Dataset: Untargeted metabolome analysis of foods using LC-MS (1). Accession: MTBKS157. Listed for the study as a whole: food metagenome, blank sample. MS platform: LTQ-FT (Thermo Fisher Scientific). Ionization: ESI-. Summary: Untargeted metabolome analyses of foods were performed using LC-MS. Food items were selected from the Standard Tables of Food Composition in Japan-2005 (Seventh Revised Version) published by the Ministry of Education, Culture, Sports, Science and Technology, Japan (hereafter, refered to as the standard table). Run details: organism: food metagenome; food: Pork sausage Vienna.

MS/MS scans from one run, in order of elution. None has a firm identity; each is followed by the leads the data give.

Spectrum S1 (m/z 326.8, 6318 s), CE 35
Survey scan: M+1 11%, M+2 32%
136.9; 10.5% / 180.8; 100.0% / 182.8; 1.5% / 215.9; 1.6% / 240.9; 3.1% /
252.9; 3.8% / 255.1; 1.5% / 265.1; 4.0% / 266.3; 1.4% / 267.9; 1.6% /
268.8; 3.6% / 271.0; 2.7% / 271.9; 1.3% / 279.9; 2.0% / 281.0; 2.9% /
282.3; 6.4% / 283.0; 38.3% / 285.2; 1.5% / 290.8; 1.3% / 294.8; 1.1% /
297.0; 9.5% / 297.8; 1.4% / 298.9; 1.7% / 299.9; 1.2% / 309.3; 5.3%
Likely inorganic or metal-containing ion. (p = 0.65)

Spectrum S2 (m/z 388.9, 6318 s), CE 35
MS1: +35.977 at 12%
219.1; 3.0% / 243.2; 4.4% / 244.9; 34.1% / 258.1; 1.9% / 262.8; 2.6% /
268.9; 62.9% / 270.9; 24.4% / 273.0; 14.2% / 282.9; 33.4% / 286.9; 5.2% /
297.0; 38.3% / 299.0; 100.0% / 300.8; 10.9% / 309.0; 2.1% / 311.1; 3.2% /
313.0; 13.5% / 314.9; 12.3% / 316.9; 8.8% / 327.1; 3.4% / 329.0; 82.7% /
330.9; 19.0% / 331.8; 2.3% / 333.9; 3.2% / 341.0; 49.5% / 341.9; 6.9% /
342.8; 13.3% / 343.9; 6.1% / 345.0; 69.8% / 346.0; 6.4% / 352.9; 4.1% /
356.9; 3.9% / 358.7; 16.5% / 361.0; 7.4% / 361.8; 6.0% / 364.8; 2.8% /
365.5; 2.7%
Likely inorganic or metal-containing ion. (p = 0.65)

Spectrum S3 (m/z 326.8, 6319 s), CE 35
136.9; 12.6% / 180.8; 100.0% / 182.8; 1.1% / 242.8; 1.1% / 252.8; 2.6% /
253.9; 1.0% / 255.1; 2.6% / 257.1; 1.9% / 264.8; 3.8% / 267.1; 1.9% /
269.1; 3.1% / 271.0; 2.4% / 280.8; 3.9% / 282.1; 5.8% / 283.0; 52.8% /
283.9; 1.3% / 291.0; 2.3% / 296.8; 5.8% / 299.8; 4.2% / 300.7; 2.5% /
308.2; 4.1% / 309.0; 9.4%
Likely inorganic or metal-containing ion. (p = 0.65)

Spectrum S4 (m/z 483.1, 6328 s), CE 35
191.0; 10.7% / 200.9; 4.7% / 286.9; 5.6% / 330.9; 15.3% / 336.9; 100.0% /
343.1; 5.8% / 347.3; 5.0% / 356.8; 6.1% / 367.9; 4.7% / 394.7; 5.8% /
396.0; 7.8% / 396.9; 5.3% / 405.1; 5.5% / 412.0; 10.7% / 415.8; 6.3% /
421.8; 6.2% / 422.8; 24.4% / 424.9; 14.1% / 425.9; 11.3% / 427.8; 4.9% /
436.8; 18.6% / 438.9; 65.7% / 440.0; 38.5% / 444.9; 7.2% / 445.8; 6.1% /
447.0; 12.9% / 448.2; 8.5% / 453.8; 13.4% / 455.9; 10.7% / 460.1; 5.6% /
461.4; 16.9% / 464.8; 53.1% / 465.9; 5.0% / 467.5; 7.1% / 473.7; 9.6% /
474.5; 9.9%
Likely inorganic or metal-containing ion. (p = 0.65)

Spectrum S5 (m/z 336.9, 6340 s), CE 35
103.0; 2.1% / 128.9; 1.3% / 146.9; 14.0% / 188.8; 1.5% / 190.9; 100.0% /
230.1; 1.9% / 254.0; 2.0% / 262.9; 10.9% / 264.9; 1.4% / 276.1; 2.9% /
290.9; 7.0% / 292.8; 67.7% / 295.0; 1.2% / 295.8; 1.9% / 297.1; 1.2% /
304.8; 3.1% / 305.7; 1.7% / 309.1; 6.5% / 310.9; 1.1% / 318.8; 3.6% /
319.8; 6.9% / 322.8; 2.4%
Likely inorganic or metal-containing ion. (p = 0.65)

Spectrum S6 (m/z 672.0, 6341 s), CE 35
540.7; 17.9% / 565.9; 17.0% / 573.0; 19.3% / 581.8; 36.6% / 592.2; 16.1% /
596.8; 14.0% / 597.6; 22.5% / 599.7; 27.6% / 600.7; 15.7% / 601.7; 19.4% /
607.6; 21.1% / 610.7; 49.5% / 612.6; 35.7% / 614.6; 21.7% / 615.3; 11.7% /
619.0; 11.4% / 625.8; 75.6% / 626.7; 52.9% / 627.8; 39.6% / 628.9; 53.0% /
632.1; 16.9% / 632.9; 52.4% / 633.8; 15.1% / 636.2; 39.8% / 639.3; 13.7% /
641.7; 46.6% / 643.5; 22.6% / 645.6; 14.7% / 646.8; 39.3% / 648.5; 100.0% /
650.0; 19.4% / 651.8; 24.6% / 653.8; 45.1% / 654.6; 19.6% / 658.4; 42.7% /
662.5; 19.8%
Likely inorganic or metal-containing ion. (p = 0.65)

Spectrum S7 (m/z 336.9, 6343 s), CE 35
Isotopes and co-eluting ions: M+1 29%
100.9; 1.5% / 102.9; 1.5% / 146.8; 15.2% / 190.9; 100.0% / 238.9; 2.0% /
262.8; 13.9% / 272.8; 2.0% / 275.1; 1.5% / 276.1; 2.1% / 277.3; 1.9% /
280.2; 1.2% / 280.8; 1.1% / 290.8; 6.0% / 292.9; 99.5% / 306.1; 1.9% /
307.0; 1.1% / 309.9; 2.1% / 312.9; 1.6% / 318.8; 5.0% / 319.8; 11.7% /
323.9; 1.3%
Likely inorganic or metal-containing ion. (p = 0.65)

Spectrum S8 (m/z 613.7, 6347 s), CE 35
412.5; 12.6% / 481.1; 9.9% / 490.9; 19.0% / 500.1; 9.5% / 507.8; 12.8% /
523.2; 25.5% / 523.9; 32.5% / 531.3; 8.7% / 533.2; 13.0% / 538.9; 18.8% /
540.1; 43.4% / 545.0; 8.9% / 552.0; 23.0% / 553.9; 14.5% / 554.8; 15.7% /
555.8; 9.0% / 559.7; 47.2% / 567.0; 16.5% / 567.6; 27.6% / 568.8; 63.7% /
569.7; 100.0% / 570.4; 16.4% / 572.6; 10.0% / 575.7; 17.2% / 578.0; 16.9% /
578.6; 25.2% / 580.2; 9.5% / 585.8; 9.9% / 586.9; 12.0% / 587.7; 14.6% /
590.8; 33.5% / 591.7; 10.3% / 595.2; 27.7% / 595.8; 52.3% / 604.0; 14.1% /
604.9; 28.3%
Likely inorganic or metal-containing ion. (p = 0.65) The spectrum may be mixed.

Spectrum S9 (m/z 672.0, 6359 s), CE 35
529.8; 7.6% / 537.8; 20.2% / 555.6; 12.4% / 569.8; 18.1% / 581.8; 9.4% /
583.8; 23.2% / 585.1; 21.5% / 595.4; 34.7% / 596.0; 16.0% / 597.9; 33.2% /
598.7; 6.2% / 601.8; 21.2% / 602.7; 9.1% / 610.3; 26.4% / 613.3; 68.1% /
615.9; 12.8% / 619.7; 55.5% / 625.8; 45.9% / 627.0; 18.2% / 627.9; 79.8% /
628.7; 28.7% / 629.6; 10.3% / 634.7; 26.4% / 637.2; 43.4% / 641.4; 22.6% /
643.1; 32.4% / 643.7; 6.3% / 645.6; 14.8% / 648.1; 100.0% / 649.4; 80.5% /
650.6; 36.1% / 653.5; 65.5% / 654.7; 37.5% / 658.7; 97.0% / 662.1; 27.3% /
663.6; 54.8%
Likely inorganic or metal-containing ion. (p = 0.65)
